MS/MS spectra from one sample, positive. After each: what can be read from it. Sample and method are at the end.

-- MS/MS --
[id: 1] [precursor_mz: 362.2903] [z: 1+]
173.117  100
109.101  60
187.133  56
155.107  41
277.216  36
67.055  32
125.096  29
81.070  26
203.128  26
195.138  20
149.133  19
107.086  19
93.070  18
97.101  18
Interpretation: Likely formula C19H36O5 ([M+NH4]+, ion C19H40NO5+). Class: Fatty Acyls. RT = 213 s.
Annotated peaks: 277.216 = C18H29O2+ (CH11NO3 lost) | 203.128 = C10H19O4+ | 195.138 = C12H19O2+ | 187.133 = C10H19O3+ | 173.117 = C9H17O3+ | 155.107 = C9H15O2+ | 149.133 = C11H17+ | 125.096 = C8H13O+ | 109.101 = C8H13+ | 107.086 = C8H11+ | 97.101 = C7H13+ | 93.070 = C7H9+ | 81.070 = C6H9+ | 67.055 = C5H7+

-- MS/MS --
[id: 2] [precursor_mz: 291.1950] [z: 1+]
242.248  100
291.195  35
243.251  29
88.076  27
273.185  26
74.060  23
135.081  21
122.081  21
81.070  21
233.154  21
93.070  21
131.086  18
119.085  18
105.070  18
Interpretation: Tentative composition C18H27O3+. May be an in-source fragment. RT = 212 s.
Annotated peaks: 291.195 = precursor | 273.185 = C18H25O2+ (H2O lost) | 233.154 = C15H21O2+ (C3H6O lost) | 135.081 = C9H11O+ | 131.086 = C10H11+ | 119.085 = C9H11+ | 105.070 = C8H9+ | 93.070 = C7H9+ | 81.070 = C6H9+

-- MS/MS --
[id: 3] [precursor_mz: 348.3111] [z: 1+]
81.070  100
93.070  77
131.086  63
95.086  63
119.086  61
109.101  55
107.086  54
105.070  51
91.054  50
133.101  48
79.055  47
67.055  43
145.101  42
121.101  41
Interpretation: The ion is C19H42NO4+. A better scan would help confirm this. RT = 224 s.
Annotated peaks: 145.101 = C11H13+ | 133.101 = C10H13+ | 131.086 = C10H11+ | 121.101 = C9H13+ | 119.086 = C9H11+ | 109.101 = C8H13+ | 107.086 = C8H11+ | 105.070 = C8H9+ | 95.086 = C7H11+ | 93.070 = C7H9+ | 91.054 = C7H7+ | 81.070 = C6H9+ | 79.055 = C6H7+ | 67.055 = C5H7+

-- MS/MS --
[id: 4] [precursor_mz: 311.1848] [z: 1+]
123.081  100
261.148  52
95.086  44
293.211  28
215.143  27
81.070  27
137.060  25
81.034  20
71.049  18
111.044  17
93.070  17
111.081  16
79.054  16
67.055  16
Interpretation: Likely formula C17H26O5 ([M+H]+, ion C17H27O5+). RT = 213 s.
Annotated peaks: 261.148 = C16H21O3+ (CH6O2 lost) | 215.143 = C15H19O+ (C2H8O4 lost) | 137.060 = C8H9O2+ | 123.081 = C8H11O+ | 111.081 = C7H11O+ | 111.044 = C6H7O2+ | 95.086 = C7H11+ | 93.070 = C7H9+ | 81.070 = C6H9+ | 81.034 = C5H5O+ | 79.054 = C6H7+ | 71.049 = C4H7O+ | 67.055 = C5H7+

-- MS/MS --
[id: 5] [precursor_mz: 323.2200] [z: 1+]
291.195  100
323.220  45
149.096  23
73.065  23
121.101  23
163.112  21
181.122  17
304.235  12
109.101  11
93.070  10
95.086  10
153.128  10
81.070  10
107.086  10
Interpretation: A weak lead: FA 18:4;O2 methyl ester, C19H30O4, [M+H]+. RT = 220 s.
Annotated peaks: 323.220 = precursor | 291.195 = C18H27O3+ (CH4O lost) | 181.122 = C11H17O2+ | 163.112 = C11H15O+ | 153.128 = C10H17O+ | 149.096 = C10H13O+ | 121.101 = C9H13+ | 109.101 = C8H13+ | 107.086 = C8H11+ | 95.086 = C7H11+ | 93.070 = C7H9+ | 81.070 = C6H9+ | 73.065 = C4H9O+

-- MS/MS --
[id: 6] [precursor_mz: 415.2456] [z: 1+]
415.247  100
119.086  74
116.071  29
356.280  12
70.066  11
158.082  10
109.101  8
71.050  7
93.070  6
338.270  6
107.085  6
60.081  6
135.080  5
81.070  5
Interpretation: Fragments with one fitting formula: 158.082 C7H12NO3+, 119.086 C9H11+, 116.071 C5H10NO2+, 109.101 C8H13+, 107.085 C8H11+, 93.070 C7H9+, 81.070 C6H9+, 71.050 C4H7O+, 70.066 C4H8N+, 60.081 C3H10N+. No formula scored well. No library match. RT = 216 s

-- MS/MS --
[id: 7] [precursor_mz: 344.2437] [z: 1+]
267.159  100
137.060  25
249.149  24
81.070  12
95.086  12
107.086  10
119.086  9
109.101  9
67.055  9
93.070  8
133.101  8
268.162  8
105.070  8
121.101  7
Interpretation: Likely formula C18H30O5 ([M+NH4]+, ion C18H34NO5+). A better scan would help confirm this. RT = 214 s.
Annotated peaks: 267.159 = C15H23O4+ (C3H11NO lost) | 249.149 = C15H21O3+ (C3H13NO2 lost) | 137.060 = C8H9O2+ | 133.101 = C10H13+ | 121.101 = C9H13+ | 119.086 = C9H11+ | 109.101 = C8H13+ | 107.086 = C8H11+ | 105.070 = C8H9+ | 95.086 = C7H11+ | 93.070 = C7H9+ | 81.070 = C6H9+ | 67.055 = C5H7+

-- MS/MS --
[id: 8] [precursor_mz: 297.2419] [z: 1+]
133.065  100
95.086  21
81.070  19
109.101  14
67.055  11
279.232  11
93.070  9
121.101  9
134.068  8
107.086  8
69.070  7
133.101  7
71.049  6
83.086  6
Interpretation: Likely formula C18H32O3 ([M+H]+, ion C18H33O3+). A better scan would help confirm this. RT = 223 s.
Annotated peaks: 279.232 = C18H31O2+ (H2O lost) | 133.101 = C10H13+ | 133.065 = C9H9O+ | 121.101 = C9H13+ | 109.101 = C8H13+ | 107.086 = C8H11+ | 95.086 = C7H11+ | 93.070 = C7H9+ | 83.086 = C6H11+ | 81.070 = C6H9+ | 71.049 = C4H7O+ | 69.070 = C5H9+ | 67.055 = C5H7+

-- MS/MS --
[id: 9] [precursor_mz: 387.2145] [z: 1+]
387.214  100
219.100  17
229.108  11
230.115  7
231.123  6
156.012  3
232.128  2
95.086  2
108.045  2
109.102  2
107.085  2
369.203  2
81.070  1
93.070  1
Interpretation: Tentative composition C21H32NaO5+. A better scan would help confirm this. RT = 215 s.
Annotated peaks: 387.214 = precursor | 369.203 = C21H30NaO4+ (H2O lost) | 231.123 = C11H19O5+ | 229.108 = C11H17O5+ | 219.100 = C11H16NaO3+ | 109.102 = C8H13+ | 107.085 = C8H11+ | 95.086 = C7H11+ | 93.070 = C7H9+ | 81.070 = C6H9+

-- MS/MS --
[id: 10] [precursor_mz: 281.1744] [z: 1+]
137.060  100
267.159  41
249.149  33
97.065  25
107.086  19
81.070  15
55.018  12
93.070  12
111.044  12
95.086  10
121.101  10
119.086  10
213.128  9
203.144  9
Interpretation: Likely formula C16H24O4 ([M+H]+, ion C16H25O4+). RT = 218 s.
Annotated peaks: 267.159 = C15H23O4+ (CH2 lost) | 249.149 = C15H21O3+ (CH4O lost) | 213.128 = C15H17O+ (CH8O3 lost) | 203.144 = C14H19O+ (C2H6O3 lost) | 137.060 = C8H9O2+ | 121.101 = C9H13+ | 119.086 = C9H11+ | 111.044 = C6H7O2+ | 107.086 = C8H11+ | 97.065 = C6H9O+ | 95.086 = C7H11+ | 93.070 = C7H9+ | 81.070 = C6H9+ | 55.018 = C3H3O+

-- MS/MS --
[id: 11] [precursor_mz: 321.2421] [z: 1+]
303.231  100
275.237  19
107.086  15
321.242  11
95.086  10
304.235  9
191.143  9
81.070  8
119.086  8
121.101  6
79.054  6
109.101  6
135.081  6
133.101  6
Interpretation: [M+H]+ of C20H32O3; a weak lead is 12,15-Epoxy-13,14-dimethyloctadeca-12,14,16-trienoic acid, CC=Cc1oc(CCCCCCCCCCC(=O)O)c(C)c1C or something close to it. RT = 221 s.
Annotated peaks: 321.242 = precursor | 303.231 = C20H31O2+ (H2O lost) | 275.237 = C19H31O+ (CH2O2 lost) | 191.143 = C13H19O+ | 135.081 = C9H11O+ | 133.101 = C10H13+ | 121.101 = C9H13+ | 119.086 = C9H11+ | 109.101 = C8H13+ | 107.086 = C8H11+ | 95.086 = C7H11+ | 81.070 = C6H9+ | 79.054 = C6H7+
Possible structures for C20H32O3 [M+H]+ (probability): 12,15-Epoxy-13,14-dimethyloctadeca-12,14,16-trienoic acid, CC=Cc1oc(CCCCCCCCCCC(=O)O)c(C)c1C (0.56) | 6-Oxocativic acid, CC1=CC(=O)C2C(C)(C)CCCC2(C)C1CCC(C)CC(=O)O (0.06) | not listed (0.38)

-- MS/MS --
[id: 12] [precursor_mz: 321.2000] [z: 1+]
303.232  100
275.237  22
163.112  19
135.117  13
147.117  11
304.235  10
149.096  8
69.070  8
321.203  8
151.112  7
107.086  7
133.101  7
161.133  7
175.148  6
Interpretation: Fragments with one fitting formula: 161.133 C12H17+, 147.117 C11H15+, 135.117 C10H15+, 133.101 C10H13+, 107.086 C8H11+, 69.070 C5H9+. No formula scored well. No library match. RT = 228 s

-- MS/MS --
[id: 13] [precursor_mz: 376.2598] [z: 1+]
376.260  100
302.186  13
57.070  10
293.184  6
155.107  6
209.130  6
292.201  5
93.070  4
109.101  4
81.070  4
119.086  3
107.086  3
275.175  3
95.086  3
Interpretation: [M+H]+ of C21H33N3O3; best candidate, uncertain: CC(C)(C)C(=O)Nc1cc(NC(=O)C(C)(C)C)cc(NC(=O)C(C)(C)C)c1. A better scan would help confirm this. RT = 225 s.
Annotated peaks: 376.260 = precursor | 302.186 = C17H24N3O2+ (C4H10O lost) | 293.184 = C16H25N2O3+ (C5H9N lost) | 292.201 = C16H26N3O2+ (C5H8O lost) | 275.175 = C16H23N2O2+ | 209.130 = C11H17N2O2+ | 155.107 = C9H15O2+ | 119.086 = C9H11+ | 109.101 = C8H13+ | 107.086 = C8H11+ | 95.086 = C7H11+ | 93.070 = C7H9+ | 81.070 = C6H9+ | 57.070 = C4H9+
Possible structures for C21H33N3O3 [M+H]+ (probability): CC(C)(C)C(=O)Nc1cc(NC(=O)C(C)(C)C)cc(NC(=O)C(C)(C)C)c1 (0.54) | CC(C)(C)C(=O)Nc1cccc(NC(=O)C(C)(C)C)c1NC(=O)C(C)(C)C (0.03) | not listed (0.43)

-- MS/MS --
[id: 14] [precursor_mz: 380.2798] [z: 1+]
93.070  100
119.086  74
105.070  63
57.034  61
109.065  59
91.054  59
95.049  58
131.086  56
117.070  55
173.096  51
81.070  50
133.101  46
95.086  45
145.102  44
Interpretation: Likely formula C22H34O4 ([M+NH4]+, ion C22H38NO4+). RT = 228 s.
Annotated peaks: 173.096 = C12H13O+ | 145.102 = C11H13+ | 133.101 = C10H13+ | 131.086 = C10H11+ | 119.086 = C9H11+ | 117.070 = C9H9+ | 109.065 = C7H9O+ | 105.070 = C8H9+ | 95.086 = C7H11+ | 95.049 = C6H7O+ | 93.070 = C7H9+ | 91.054 = C7H7+ | 81.070 = C6H9+ | 57.034 = C3H5O+

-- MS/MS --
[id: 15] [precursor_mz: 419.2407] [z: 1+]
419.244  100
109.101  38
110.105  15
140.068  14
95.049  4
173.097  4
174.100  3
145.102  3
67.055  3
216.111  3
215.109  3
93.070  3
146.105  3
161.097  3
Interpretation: Likely formula C22H36O6 ([M+Na]+, ion C22H36NaO6+). A better scan would help confirm this. RT = 212 s.
Annotated peaks: 419.244 = precursor | 173.097 = C12H13O+ | 161.097 = C11H13O+ | 145.102 = C11H13+ | 109.101 = C8H13+ | 95.049 = C6H7O+ | 93.070 = C7H9+ | 67.055 = C5H7+

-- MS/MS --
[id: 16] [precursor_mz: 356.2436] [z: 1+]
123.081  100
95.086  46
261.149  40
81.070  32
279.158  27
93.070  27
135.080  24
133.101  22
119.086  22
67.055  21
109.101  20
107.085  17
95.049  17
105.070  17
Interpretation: Tentative composition C19H34NO5+. RT = 212 s.
Annotated peaks: 279.158 = C16H23O4+ (C3H11NO lost) | 261.149 = C16H21O3+ (C3H13NO2 lost) | 135.080 = C9H11O+ | 133.101 = C10H13+ | 123.081 = C8H11O+ | 119.086 = C9H11+ | 109.101 = C8H13+ | 107.085 = C8H11+ | 105.070 = C8H9+ | 95.086 = C7H11+ | 95.049 = C6H7O+ | 93.070 = C7H9+ | 81.070 = C6H9+ | 67.055 = C5H7+
Possible structures for C19H30O5 [M+NH4]+ (probability): Shiromodiol diacetate, CC(=O)OC1CC(C)=CCCC2(C)OC2C(OC(C)=O)C1C(C)C (0.14) | CC(=O)OC1C=C(C)CCC2OC2(C)CCC(OC(C)=O)C1(C)C (0.04) | not listed (0.82)

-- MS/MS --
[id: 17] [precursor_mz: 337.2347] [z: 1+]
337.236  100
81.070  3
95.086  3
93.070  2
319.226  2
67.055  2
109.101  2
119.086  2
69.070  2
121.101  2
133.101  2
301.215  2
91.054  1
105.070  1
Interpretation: Tentative composition C20H33O4+. A better scan would help confirm this. RT = 222 s.
Annotated peaks: 337.236 = precursor | 319.226 = C20H31O3+ (H2O lost) | 301.215 = C20H29O2+ (2 H2O lost) | 133.101 = C10H13+ | 121.101 = C9H13+ | 119.086 = C9H11+ | 109.101 = C8H13+ | 105.070 = C8H9+ | 95.086 = C7H11+ | 93.070 = C7H9+ | 91.054 = C7H7+ | 81.070 = C6H9+ | 69.070 = C5H9+ | 67.055 = C5H7+

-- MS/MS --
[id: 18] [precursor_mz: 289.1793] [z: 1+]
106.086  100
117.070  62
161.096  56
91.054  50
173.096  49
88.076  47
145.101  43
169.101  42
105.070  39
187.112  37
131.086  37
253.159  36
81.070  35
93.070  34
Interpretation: The ion is C18H25O3+. RT = 221 s.
Annotated peaks: 253.159 = C18H21O+ (2 H2O lost) | 187.112 = C13H15O+ | 173.096 = C12H13O+ | 169.101 = C13H13+ | 161.096 = C11H13O+ | 145.101 = C11H13+ | 131.086 = C10H11+ | 117.070 = C9H9+ | 105.070 = C8H9+ | 93.070 = C7H9+ | 91.054 = C7H7+ | 81.070 = C6H9+
Possible structures for C18H26O4 [M+H-H2O]+ (probability): CCC(O)C=CC1C(=O)C=CC1CC=CCCCCC(=O)O (0.15) | CCC=CCC1=C(C=CC(O)CCCCC(=O)O)CCC1=O (0.05) | not listed (0.80)

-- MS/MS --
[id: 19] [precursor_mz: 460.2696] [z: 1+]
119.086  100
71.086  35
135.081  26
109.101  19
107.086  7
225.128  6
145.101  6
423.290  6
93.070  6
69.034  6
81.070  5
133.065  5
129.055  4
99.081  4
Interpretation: Tentative composition C27H34N5O2+. RT = 223 s.
Annotated peaks: 225.128 = C16H17O+ | 145.101 = C11H13+ | 135.081 = C9H11O+ | 133.065 = C9H9O+ | 119.086 = C9H11+ | 109.101 = C8H13+ | 107.086 = C8H11+ | 99.081 = C6H11O+ | 93.070 = C7H9+ | 81.070 = C6H9+ | 71.086 = C5H11+ | 69.034 = C4H5O+

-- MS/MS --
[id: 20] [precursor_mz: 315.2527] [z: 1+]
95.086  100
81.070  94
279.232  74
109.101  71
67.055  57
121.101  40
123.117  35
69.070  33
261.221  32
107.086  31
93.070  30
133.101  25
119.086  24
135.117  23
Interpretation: A weak lead: FA 18:1;O2, C18H34O4, [M+H]+. RT = 223 s.
Annotated peaks: 279.232 = C18H31O2+ (2 H2O lost) | 261.221 = C18H29O+ (3 H2O lost) | 135.117 = C10H15+ | 133.101 = C10H13+ | 123.117 = C9H15+ | 121.101 = C9H13+ | 119.086 = C9H11+ | 109.101 = C8H13+ | 107.086 = C8H11+ | 95.086 = C7H11+ | 93.070 = C7H9+ | 81.070 = C6H9+ | 69.070 = C5H9+ | 67.055 = C5H7+

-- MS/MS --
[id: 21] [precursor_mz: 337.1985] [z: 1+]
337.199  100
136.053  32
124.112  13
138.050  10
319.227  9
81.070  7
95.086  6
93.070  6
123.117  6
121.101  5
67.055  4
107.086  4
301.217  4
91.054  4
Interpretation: Tentative composition C19H29O5+. Another ion of the same compound would help confirm this. RT = 224 s.
Annotated peaks: 337.199 = precursor | 136.053 = C8H8O2+• | 123.117 = C9H15+ | 121.101 = C9H13+ | 107.086 = C8H11+ | 95.086 = C7H11+ | 93.070 = C7H9+ | 91.054 = C7H7+ | 81.070 = C6H9+ | 67.055 = C5H7+

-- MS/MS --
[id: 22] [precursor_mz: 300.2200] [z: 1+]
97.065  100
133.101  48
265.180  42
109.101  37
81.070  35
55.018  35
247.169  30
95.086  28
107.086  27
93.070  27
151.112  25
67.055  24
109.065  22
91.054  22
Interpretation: Fragments with one fitting formula: 109.101 C8H13+, 107.086 C8H11+, 95.086 C7H11+, 93.070 C7H9+, 91.054 C7H7+, 81.070 C6H9+, 67.055 C5H7+, 55.018 C3H3O+. Possible markers: 91.054 (benzyl or tropylium). No formula scored well. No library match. RT = 226 s

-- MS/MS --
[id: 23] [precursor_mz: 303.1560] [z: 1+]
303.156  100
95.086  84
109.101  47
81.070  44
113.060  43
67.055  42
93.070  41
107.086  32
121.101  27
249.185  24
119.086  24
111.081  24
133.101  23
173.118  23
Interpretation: Likely formula C16H24O4 ([M+Na]+, ion C16H24NaO4+). RT = 207 s.
Annotated peaks: 303.156 = precursor | 173.118 = C9H17O3+ | 133.101 = C10H13+ | 121.101 = C9H13+ | 119.086 = C9H11+ | 113.060 = C6H9O2+ | 111.081 = C7H11O+ | 109.101 = C8H13+ | 107.086 = C8H11+ | 95.086 = C7H11+ | 93.070 = C7H9+ | 81.070 = C6H9+ | 67.055 = C5H7+

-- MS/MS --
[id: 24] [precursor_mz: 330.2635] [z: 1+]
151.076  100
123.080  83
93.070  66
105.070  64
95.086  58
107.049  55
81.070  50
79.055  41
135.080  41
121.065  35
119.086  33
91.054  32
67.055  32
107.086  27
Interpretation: Likely formula C18H32O4 ([M+NH4]+, ion C18H36NO4+). RT = 206 s.
Annotated peaks: 151.076 = C9H11O2+ | 135.080 = C9H11O+ | 123.080 = C8H11O+ | 121.065 = C8H9O+ | 119.086 = C9H11+ | 107.086 = C8H11+ | 107.049 = C7H7O+ | 105.070 = C8H9+ | 95.086 = C7H11+ | 93.070 = C7H9+ | 91.054 = C7H7+ | 81.070 = C6H9+ | 79.055 = C6H7+ | 67.055 = C5H7+

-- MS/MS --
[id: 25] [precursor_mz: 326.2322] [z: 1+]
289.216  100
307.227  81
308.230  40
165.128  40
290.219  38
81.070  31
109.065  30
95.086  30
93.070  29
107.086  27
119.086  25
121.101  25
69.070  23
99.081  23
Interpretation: Likely formula C18H28O4 ([M+NH4]+, ion C18H32NO4+). RT = 210 s.
Annotated peaks: 165.128 = C11H17O+ | 121.101 = C9H13+ | 119.086 = C9H11+ | 109.065 = C7H9O+ | 107.086 = C8H11+ | 99.081 = C6H11O+ | 95.086 = C7H11+ | 93.070 = C7H9+ | 81.070 = C6H9+ | 69.070 = C5H9+

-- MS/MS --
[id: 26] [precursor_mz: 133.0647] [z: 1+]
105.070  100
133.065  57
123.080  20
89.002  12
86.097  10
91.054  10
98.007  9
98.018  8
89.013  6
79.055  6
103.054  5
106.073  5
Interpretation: Likely formula C9H10O2 ([M+H-H2O]+, ion C9H9O+). A better scan would help confirm this. RT = 220 s.
Annotated peaks: 133.065 = precursor | 105.070 = C8H9+ (CO lost) | 103.054 = C8H7+ (CH2O lost) | 91.054 = C7H7+ (C2H2O lost) | 79.055 = C6H7+ (C3H2O lost)
Possible structures for C9H10O2 [M+H-H2O]+ (probability): 2,4-dimethylbenzoic acid, Cc1ccc(C(=O)O)c(C)c1 (0.06) | 3,4-Dimethylbenzoic acid, Cc1ccc(C(=O)O)cc1C (0.06) | 3,5-dimethylbenzoic acid, Cc1cc(C)cc(C(=O)O)c1 (0.05) | not listed (0.83)

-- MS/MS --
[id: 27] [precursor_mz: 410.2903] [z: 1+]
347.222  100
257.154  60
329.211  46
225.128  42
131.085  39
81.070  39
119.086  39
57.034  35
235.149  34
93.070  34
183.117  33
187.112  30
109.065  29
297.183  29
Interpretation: Tentative composition C23H40NO5+. RT = 204 s.
Annotated peaks: 347.222 = C21H31O4+ (C2H9NO lost) | 329.211 = C21H29O3+ (C2H11NO2 lost) | 225.128 = C16H17O+ | 187.112 = C13H15O+ | 183.117 = C14H15+ | 131.085 = C10H11+ | 119.086 = C9H11+ | 109.065 = C7H9O+ | 93.070 = C7H9+ | 81.070 = C6H9+ | 57.034 = C3H5O+
Possible structures for C23H36O5 [M+NH4]+ (probability): Viprostol, C=CC(O)(CC=CC1C(O)CC(=O)C1CC=CCCCC(=O)OC)CCCC (0.12) | not listed (0.88)

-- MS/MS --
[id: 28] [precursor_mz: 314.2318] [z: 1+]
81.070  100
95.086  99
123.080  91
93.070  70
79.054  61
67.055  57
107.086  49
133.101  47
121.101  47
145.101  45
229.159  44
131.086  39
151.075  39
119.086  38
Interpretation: Tentative composition C17H32NO4+. A better scan would help confirm this. RT = 231 s.
Annotated peaks: 229.159 = C16H21O+ (CH11NO3 lost) | 151.075 = C9H11O2+ | 145.101 = C11H13+ | 133.101 = C10H13+ | 131.086 = C10H11+ | 123.080 = C8H11O+ | 121.101 = C9H13+ | 119.086 = C9H11+ | 107.086 = C8H11+ | 95.086 = C7H11+ | 93.070 = C7H9+ | 81.070 = C6H9+ | 79.054 = C6H7+ | 67.055 = C5H7+

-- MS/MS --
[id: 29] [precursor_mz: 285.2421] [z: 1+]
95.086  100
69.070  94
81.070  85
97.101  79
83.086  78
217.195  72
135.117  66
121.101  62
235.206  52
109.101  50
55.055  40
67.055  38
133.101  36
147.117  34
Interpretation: The ion is C17H33O3+. RT = 223 s.
Annotated peaks: 235.206 = C16H27O+ (CH6O2 lost) | 217.195 = C16H25+ (CH8O3 lost) | 147.117 = C11H15+ | 135.117 = C10H15+ | 133.101 = C10H13+ | 121.101 = C9H13+ | 109.101 = C8H13+ | 97.101 = C7H13+ | 95.086 = C7H11+ | 83.086 = C6H11+ | 81.070 = C6H9+ | 69.070 = C5H9+ | 67.055 = C5H7+ | 55.055 = C4H7+

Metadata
Source given for the study: environmental samples
Instrument: Q Exactive
Preparation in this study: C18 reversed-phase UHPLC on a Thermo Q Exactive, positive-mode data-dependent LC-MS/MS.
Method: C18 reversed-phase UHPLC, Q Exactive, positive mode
Project: EMP 500 Metabolomics
MassIVE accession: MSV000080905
